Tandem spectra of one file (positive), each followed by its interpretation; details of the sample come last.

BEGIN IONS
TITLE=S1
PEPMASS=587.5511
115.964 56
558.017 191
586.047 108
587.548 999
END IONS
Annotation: The ion is C36H72N2NaO2+. Another ion of the same compound would help confirm this. Elutes at 658 s.

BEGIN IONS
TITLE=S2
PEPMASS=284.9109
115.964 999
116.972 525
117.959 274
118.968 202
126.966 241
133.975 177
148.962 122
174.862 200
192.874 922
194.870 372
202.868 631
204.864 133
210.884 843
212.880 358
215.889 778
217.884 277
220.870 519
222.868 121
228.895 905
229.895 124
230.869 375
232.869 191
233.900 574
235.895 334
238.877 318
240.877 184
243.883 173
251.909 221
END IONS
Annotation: Likely inorganic or metal-containing ion. Elutes at 659 s.

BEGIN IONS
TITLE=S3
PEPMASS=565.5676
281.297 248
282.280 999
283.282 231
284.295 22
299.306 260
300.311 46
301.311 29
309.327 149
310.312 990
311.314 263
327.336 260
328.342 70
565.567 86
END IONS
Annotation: [M+H]+ of C36H72N2O2; probably N-[2-(hexadecanoylamino)ethyl]octadecanamide, CCCCCCCCCCCCCCCCCC(=O)NCCNC(=O)CCCCCCCCCCCCCCC or a near isomer. Elutes at 658 s.
Structure candidates for C36H72N2O2 [M+H]+, most likely first: N-[2-(hexadecanoylamino)ethyl]octadecanamide, CCCCCCCCCCCCCCCCCC(=O)NCCNC(=O)CCCCCCCCCCCCCCC (0.73); other (0.27)
Peak formulas, by exact mass: 565.567 C36H73N2O2+ (precursor); 327.336 C20H43N2O+; 310.312 C20H40NO+; 309.327 C20H41N2+; 299.306 C18H39N2O+; 282.280 C18H36NO+

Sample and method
Organism listed for the study: Acinonyx jubatus
Acquired on: maXis
Sample: method: C18 positive ESI maXis
Dataset: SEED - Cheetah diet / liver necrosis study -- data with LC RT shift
